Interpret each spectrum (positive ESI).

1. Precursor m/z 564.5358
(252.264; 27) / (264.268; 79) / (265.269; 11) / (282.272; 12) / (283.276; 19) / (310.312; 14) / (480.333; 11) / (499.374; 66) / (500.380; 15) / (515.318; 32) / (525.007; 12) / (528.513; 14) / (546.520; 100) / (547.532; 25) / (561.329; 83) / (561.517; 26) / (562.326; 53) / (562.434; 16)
The ion is C36H70NO3+. Some main peaks are unassigned, so the spectrum may be mixed. RT = 10.0 min

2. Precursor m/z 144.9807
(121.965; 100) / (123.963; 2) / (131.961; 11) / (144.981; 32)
Likely inorganic or metal-containing ion. (p = 0.80). RT = 10.2 min

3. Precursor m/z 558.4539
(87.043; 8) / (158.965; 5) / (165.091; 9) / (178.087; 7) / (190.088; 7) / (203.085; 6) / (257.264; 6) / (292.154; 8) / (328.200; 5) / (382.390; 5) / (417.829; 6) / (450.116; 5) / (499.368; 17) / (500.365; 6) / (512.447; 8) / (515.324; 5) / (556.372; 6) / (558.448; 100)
Losses from the precursor: CH2O2 to 512.447. No confident formula. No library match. RT = 10.0 min

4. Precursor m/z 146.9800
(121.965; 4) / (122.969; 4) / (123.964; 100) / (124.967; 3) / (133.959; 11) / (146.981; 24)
Likely inorganic or metal-containing ion. (p = 0.80). RT = 10.2 min

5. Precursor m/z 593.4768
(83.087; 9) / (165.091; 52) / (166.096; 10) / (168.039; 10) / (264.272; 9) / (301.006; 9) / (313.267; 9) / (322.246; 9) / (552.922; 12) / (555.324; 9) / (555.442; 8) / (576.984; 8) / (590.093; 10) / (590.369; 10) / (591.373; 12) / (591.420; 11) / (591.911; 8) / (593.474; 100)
Tentative composition C36H65O6+. RT = 10.2 min

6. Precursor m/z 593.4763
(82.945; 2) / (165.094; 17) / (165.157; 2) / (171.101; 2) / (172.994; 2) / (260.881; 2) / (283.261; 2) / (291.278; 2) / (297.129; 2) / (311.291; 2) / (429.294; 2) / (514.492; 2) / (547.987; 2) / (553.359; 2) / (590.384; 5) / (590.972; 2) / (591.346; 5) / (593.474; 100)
Tentative composition C36H65O6+. A better scan would help confirm this. RT = 10.2 min

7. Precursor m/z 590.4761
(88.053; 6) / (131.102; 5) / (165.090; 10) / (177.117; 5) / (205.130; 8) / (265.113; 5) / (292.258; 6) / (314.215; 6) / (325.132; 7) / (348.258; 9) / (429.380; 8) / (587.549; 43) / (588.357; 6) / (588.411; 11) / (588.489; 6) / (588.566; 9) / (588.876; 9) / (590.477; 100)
Tentative composition C34H65NNaO5+. This ion alone may not settle the call. RT = 9.7 min

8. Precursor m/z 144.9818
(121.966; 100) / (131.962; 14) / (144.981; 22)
Likely inorganic or metal-containing ion. (p = 0.80). RT = 10.0 min

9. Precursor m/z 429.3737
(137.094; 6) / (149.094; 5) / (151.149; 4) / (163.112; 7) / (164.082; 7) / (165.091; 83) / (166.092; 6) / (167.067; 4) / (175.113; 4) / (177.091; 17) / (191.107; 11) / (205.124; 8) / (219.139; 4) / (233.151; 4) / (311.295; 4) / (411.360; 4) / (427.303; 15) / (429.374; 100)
Ion C29H49O2+, likely [M+H]+ of C29H48O2; structure open. (p = 0.86). RT = 9.7 min.
Peak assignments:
- m/z 429.374 C29H49O2+ (precursor)
- m/z 411.360 C29H47O+ (loss of H2O)
- m/z 311.295 C20H39O2+
- m/z 219.139 C14H19O2+
- m/z 191.107 C12H15O2+
- m/z 177.091 C11H13O2+
- m/z 165.091 C10H13O2+
- m/z 163.112 C11H15O+
Chance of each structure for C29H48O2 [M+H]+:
- Cc1c(C)c2c(c(C)c1O)CCC(C)(C=CCC(C)CCCC(C)CCCC(C)C)O2 (25%)
- Cc1c(C)c2c(c(C)c1O)CCC(C)(CCCC(C)CCCC(C)CCC1CC1C)O2 (4%)
- C=C(C)C(CCC(C)CCCC(C)C)CCC1(C)CCc2c(C)c(O)c(C)c(C)c2O1 (3%)
- none of these (68%)

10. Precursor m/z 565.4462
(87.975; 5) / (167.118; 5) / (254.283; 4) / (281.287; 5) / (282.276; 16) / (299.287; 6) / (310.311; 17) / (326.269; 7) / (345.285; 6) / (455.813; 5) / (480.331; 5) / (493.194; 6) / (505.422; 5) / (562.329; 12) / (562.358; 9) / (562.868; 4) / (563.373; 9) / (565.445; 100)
Tentative composition C32H62NaO6+. This ion alone may not settle the call. RT = 9.8 min

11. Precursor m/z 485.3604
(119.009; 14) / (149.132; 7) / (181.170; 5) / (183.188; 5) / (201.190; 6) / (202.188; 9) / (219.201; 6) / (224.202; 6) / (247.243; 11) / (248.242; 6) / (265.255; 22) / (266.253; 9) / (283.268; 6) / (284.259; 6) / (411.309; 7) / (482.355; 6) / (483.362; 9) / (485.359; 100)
Fragments with one fitting formula: 149.132 C11H17+. No confident formula. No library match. RT = 9.7 min

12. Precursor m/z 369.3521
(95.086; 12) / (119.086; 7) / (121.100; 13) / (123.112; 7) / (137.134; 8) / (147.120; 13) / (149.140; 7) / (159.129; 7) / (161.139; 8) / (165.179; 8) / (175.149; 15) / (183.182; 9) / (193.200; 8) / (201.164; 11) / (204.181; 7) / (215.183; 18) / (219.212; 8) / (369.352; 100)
Tentative composition C27H45+. RT = 9.6 min

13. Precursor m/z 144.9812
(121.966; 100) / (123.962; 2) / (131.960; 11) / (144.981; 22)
Likely inorganic or metal-containing ion. (p = 0.80). RT = 9.9 min

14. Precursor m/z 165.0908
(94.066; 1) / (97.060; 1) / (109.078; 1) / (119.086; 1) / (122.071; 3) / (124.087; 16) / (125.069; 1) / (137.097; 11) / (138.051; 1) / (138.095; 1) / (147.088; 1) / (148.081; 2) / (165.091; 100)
Ion C10H13O2+, likely [M+H]+ of C10H12O2; structure open. RT = 9.8 min

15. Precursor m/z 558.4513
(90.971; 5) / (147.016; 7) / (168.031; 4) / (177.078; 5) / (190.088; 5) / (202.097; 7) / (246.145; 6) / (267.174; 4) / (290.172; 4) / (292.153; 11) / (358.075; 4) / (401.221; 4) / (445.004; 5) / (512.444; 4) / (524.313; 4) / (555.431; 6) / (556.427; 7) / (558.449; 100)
Tentative composition C35H60NO4+. RT = 10.1 min

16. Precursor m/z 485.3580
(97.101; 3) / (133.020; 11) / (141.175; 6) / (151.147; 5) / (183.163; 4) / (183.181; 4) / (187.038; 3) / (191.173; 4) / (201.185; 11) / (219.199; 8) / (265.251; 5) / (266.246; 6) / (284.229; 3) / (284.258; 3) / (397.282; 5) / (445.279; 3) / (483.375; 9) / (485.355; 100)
Fragments with one fitting formula: 97.101 C7H13+. No confident formula. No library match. RT = 9.6 min

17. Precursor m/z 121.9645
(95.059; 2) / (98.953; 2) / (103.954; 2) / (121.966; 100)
Likely inorganic or metal-containing ion. A better scan would help confirm this. (p = 0.77). RT = 10.1 min

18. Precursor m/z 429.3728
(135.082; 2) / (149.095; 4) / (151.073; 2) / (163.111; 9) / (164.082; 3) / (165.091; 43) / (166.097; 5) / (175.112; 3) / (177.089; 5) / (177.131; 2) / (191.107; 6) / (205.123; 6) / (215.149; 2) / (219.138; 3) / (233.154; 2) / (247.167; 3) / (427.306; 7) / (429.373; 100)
Ion C29H49O2+, likely [M+H]+ of C29H48O2; structure open. (p = 0.71). RT = 9.7 min.
Peak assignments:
- m/z 429.373 C29H49O2+ (precursor)
- m/z 219.138 C14H19O2+
- m/z 205.123 C13H17O2+
- m/z 191.107 C12H15O2+
- m/z 175.112 C12H15O+
- m/z 165.091 C10H13O2+
- m/z 163.111 C11H15O+
- m/z 149.095 C10H13O+
Chance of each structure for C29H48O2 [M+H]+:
- C=C(C)CCCC(C)CCCC(C)CCCC1(C)CCc2c(C)c(O)c(C)c(C)c2O1 (30%)
- C=C(C)C(CCC(C)CCCC(C)C)CCC1(C)CCc2c(C)c(O)c(C)c(C)c2O1 (3%)
- none of these (67%)

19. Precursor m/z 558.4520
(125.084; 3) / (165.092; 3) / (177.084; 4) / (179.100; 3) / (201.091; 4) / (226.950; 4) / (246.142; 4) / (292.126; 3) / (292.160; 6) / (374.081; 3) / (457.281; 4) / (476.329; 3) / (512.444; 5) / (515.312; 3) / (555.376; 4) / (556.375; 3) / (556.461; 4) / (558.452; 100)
Tentative composition C35H60NO4+. RT = 10.0 min

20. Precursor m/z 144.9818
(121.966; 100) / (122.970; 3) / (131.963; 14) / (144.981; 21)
Tentative composition C2H7ClO3P+. A better scan would help confirm this. Some main peaks are unassigned, so the spectrum may be mixed. RT = 9.6 min

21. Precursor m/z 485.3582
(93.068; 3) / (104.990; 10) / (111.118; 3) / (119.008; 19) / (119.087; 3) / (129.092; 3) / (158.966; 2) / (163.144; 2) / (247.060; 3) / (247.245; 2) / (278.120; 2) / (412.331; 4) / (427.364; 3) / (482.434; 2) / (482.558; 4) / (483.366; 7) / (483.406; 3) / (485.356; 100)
Fragments with one fitting formula: 163.144 C7H19N2O2+, 129.092 C7H13O2+. No confident formula. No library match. RT = 9.7 min

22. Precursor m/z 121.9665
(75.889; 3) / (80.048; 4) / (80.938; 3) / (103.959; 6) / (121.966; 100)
Likely inorganic or metal-containing ion. (p = 0.65). RT = 9.8 min

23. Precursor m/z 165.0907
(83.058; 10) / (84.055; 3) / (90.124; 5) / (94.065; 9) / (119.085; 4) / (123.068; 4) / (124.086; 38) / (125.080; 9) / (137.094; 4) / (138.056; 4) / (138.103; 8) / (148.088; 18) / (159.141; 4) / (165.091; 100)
Tentative composition C10H13O2+. A better scan would help confirm this. RT = 9.8 min

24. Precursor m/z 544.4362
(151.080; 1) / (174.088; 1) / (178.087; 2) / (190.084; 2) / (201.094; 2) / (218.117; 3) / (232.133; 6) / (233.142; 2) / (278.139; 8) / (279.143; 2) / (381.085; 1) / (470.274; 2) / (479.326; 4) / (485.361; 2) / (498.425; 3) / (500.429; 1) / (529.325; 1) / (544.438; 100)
Tentative composition C34H58NO4+. RT = 9.7 min

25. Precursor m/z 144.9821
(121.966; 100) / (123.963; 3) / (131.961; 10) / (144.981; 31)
Likely inorganic or metal-containing ion. (p = 0.80). RT = 9.9 min

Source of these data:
Sample origin: Homo sapiens
Acquired on: maXis impact HD
Material: stool (fecal swab)
Extract: 90% ethanol-water
Method: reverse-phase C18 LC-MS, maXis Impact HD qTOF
Title: American Gut Phase 1 - Metabolomics
Repository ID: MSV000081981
